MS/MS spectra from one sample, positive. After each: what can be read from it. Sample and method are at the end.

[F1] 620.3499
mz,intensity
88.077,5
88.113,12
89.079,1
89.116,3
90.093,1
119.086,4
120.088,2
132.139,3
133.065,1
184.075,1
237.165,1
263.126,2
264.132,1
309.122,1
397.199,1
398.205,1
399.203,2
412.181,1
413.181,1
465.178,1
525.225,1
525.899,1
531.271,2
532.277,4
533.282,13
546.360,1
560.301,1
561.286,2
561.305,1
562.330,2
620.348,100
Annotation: Low-mass fragments fit 132.139 C7H18NO+, 119.086 C9H11+, 88.113 C5H14N+, 88.077 C4H10NO+. tR 2.1 min.

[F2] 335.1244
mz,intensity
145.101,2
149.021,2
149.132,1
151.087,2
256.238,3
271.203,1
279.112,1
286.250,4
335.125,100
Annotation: Ion formula C19H20NaO4+; adduct and structure open. This ion alone may not settle the call. tR 2.2 min.

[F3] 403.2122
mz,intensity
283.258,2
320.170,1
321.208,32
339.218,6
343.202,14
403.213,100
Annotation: Tentative formulas, best first: C24H27N4O2+, score 0.14. tR 2.4 min.

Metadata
Organism: Ovis aries
Dose: none
Treatment: untreated control
Material: plasma
Data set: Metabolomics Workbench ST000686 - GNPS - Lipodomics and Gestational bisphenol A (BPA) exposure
